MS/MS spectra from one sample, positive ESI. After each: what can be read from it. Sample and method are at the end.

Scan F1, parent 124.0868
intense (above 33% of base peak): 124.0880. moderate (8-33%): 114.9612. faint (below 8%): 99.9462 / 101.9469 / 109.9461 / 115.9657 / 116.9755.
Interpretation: Ion formula probably C6H10N3+. Eluted at 337 s.

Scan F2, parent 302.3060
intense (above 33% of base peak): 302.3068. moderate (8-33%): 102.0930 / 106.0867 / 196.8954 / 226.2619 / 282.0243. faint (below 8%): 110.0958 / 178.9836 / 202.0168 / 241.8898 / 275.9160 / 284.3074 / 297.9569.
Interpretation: Composition C18H40NO2+; not identified further. Eluted at 236 s.

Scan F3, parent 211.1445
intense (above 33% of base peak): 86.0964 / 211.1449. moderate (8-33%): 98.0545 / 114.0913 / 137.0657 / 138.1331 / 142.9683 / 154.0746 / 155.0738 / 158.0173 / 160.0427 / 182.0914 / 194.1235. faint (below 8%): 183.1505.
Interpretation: Ion C11H19N2O2+, likely [M+H]+ of C11H18N2O2; structure open. Eluted at 190 s.

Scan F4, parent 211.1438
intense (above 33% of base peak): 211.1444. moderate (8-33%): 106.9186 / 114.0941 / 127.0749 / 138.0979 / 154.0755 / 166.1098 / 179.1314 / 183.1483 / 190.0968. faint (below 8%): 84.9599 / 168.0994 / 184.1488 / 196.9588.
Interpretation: Tentatively Cyclo(proline-leucine), CC(C)CC1NC(=O)C2CCCN2C1=O or a related isomer (C11H18N2O2, [M+H]+). Eluted at 248 s.

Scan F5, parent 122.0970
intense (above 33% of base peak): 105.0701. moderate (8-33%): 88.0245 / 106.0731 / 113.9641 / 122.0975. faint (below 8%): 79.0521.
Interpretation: Ion formula probably C8H12N+. Likely class: Benzene and substituted derivatives. This scan alone may not settle the call. (p = 0.89). Eluted at 287 s.
Assigned peaks: 105.0701 C8H9+ (loss of NH3); 122.0975 C8H12N+ precursor

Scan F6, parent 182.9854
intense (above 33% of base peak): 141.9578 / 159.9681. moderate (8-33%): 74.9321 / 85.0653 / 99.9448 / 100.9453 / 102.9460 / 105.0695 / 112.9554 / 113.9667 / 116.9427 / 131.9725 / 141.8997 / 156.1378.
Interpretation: Likely inorganic or metal-containing ion. This scan alone may not settle the call. (p = 0.77). Eluted at 57 s.

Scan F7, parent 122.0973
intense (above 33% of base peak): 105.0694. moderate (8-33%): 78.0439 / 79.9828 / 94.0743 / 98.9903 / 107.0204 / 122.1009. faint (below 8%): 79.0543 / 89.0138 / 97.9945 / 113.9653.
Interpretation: Composition C8H12N+; not identified further. Likely class: Benzene and substituted derivatives. This scan alone may not settle the call. (p = 0.98). Eluted at 83 s.
Assigned peaks: 79.0543 C6H7+ (loss of C2H5N); 105.0694 C8H9+ (loss of NH3)

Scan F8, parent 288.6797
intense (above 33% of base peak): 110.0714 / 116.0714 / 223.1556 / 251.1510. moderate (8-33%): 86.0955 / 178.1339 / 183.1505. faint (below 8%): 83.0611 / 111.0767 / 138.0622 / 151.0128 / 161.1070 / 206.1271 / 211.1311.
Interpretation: Fragments with one fitting formula: 86.0955 C5H12N+. Possible markers: 86.0955 (leucine or isoleucine immonium). No confident formula. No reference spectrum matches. Eluted at 149 s.

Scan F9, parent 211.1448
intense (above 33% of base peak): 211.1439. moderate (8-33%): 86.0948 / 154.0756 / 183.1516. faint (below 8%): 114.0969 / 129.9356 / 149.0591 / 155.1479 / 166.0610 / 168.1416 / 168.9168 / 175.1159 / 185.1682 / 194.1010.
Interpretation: Composition C11H19N2O2+; not identified further. This scan alone may not settle the call. Eluted at 126 s.

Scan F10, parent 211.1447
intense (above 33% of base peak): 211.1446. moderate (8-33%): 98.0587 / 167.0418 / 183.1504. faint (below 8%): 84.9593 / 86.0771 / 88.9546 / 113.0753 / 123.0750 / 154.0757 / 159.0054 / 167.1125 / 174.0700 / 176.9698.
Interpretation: Ion formula probably C11H19N2O2+. Eluted at 228 s.

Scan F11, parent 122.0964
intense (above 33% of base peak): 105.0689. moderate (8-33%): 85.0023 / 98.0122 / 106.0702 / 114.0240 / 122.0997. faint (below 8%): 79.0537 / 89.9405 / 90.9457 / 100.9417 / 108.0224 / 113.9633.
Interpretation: Composition C8H12N+; not identified further. This scan alone may not settle the call. (p = 0.97). Eluted at 217 s.
Assigned peaks: 79.0537 C6H7+ (loss of C2H5N); 105.0689 C8H9+ (loss of NH3)

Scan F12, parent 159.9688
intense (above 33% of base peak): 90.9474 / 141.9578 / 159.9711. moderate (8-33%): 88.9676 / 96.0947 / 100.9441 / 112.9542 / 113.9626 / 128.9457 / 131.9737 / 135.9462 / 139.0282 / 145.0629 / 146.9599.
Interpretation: Ion formula probably C4H2NO4S+. This spectrum alone may not be enough to confirm it. Eluted at 104 s.

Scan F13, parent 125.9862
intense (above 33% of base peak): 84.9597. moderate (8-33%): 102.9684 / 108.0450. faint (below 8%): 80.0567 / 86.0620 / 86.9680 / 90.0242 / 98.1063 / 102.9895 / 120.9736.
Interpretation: Probably not a sample metabolite as such: calcium adduct ion, CaC3H4NO2+. (p = 0.65). Eluted at 284 s.

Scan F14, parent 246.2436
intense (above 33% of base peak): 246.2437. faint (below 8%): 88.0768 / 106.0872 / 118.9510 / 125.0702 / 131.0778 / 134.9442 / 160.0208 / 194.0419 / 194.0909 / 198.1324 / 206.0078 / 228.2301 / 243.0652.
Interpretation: Composition C14H32NO2+; not identified further. This scan alone may not settle the call. Eluted at 181 s.

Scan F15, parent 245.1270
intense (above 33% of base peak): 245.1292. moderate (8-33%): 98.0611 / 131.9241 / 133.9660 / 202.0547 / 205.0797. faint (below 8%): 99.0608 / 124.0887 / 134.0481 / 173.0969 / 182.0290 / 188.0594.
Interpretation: Ion formula probably C14H17N2O2+. This scan alone may not settle the call. Eluted at 172 s.

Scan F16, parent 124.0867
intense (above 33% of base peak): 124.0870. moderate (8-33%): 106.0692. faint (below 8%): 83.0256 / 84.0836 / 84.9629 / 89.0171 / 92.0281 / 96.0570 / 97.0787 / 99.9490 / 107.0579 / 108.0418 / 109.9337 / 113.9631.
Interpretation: Ion C6H10N3+, likely [M+H]+ of C6H9N3; structure open. Eluted at 314 s.

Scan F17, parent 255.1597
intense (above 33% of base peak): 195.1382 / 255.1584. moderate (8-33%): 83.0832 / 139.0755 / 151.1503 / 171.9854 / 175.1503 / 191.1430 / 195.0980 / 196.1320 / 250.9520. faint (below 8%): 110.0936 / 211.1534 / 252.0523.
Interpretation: Composition C14H23O4+; not identified further. This scan alone may not settle the call. (p = 0.90). Eluted at 203 s.
Assigned peaks: 139.0755 C8H11O2+ (loss of C6H12O2); 191.1430 C13H19O+ (loss of CH2O2 + H2O); 195.1382 C12H19O2+ (loss of C2H4O2); 255.1584 C14H23O4+ precursor

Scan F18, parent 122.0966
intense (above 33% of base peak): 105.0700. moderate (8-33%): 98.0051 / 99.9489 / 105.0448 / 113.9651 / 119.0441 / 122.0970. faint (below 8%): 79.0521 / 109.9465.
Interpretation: Composition C8H12N+; not identified further. This scan alone may not settle the call. (p = 0.94). Eluted at 186 s.
Assigned peaks: 105.0700 C8H9+ (loss of NH3); 122.0970 C8H12N+ precursor

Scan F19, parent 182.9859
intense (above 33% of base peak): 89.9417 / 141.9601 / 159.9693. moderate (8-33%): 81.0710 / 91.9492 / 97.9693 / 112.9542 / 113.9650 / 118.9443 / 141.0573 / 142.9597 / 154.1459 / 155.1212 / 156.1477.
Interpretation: Likely inorganic or metal-containing ion. This scan alone may not settle the call. (p = 0.74). Eluted at 101 s.

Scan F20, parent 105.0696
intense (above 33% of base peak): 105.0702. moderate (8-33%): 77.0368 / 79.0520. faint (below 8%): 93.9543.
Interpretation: Composition C8H9+; not identified further. This scan alone may not settle the call. Eluted at 139 s.

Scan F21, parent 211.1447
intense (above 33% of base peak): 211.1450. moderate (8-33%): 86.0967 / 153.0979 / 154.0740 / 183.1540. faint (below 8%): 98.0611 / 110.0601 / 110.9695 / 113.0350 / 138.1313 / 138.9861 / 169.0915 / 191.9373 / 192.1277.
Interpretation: Tentatively Cyclo(proline-leucine), CC(C)CC1NC(=O)C2CCCN2C1=O or a related isomer (C11H18N2O2, [M+H]+). Eluted at 45 s.

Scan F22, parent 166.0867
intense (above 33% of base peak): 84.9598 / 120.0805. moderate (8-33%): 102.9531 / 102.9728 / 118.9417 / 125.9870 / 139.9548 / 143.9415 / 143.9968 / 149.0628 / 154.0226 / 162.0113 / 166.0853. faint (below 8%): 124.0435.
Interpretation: Composition C9H12NO2+; not identified further. Some main peaks are unassigned, so the spectrum may be mixed. Eluted at 32 s.

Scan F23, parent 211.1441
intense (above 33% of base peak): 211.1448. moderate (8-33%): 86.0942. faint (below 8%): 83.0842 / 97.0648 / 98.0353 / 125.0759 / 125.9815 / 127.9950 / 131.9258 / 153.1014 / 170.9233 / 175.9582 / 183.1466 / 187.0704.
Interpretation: Composition C11H19N2O2+; not identified further. This scan alone may not settle the call. Eluted at 306 s.

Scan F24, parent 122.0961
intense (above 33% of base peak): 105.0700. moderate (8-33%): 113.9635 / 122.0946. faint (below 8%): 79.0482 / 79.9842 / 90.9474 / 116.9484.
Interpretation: Composition C8H12N+; not identified further. Likely class: Benzene and substituted derivatives. This scan alone may not settle the call. (p = 0.98). Eluted at 120 s.
Assigned peaks: 105.0700 C8H9+ (loss of NH3)

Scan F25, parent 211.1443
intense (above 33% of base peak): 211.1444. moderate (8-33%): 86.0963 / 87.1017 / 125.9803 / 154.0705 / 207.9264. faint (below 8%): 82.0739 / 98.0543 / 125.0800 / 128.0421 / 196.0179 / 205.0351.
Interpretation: Ion formula probably C11H19N2O2+. Eluted at 368 s.

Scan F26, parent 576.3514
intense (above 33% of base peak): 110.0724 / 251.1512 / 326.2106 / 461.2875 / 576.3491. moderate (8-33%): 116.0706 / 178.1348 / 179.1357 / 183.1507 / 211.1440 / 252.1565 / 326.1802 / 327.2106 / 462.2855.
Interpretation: Ion formula probably C28H46N7O6+. (p = 0.73). Eluted at 150 s.
Ranked candidates for C28H45N7O6 [M+H]+: CC(C)CC(NC(=O)C1CCCN1C(=O)C(CC(C)C)NC(=O)C(N)Cc1cnc[nH]1)C(=O)N1CCCC1C(=O)O, p=0.15; CC(C)CC(N)C(=O)NC(Cc1cnc[nH]1)C(=O)N1CCCC1C(=O)NC(CC(C)C)C(=O)N1CCCC1C(=O)O (in silico), p=0.08; CCC(C)C(NC(=O)C1CCCN1C(=O)C(NC(=O)C(N)Cc1cnc[nH]1)C(C)CC)C(=O)N1CCCC1C(=O)O (in silico), p=0.06; not listed, p=0.71
Assigned peaks: 116.0706 C5H10NO2+; 178.1348 C12H18O+•; 211.1440 C11H19N2O2+; 326.1802 C14H24N5O4+; 326.2106 C21H28NO2+; 576.3491 C28H46N7O6+ precursor

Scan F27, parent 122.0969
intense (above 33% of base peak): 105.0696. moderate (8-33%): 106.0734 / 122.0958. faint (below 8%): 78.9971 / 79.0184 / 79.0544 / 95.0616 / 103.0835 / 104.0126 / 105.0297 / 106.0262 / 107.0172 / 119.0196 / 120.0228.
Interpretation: Composition C8H12N+; not identified further. Likely class: Benzene and substituted derivatives. This scan alone may not settle the call. (p = 0.98). Eluted at 44 s.
Assigned peaks: 105.0696 C8H9+ (loss of NH3); 122.0958 C8H12N+ precursor

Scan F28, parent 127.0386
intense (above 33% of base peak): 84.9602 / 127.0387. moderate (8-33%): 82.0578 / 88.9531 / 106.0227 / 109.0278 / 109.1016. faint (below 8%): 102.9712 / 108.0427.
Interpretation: Ion formula probably C6H7O3+. This scan alone may not settle the call. Eluted at 42 s.

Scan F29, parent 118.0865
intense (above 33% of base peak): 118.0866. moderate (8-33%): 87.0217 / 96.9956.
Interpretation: Ion formula probably C5H12NO2+. This scan alone may not settle the call. Eluted at 329 s.

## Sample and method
Species named by the depositors: Homo sapiens
Mass spectrometer: maXis
Run details: medium: tryptic soy broth; extract: SPE, 100% methanol elution; method: C18 reverse phase, positive ESI, maXis Impact HD; setting: aerobic; strain: Lactobacillus iners LEAF 2052A-d; material: culture supernatant
Dataset: HMP cultures full set
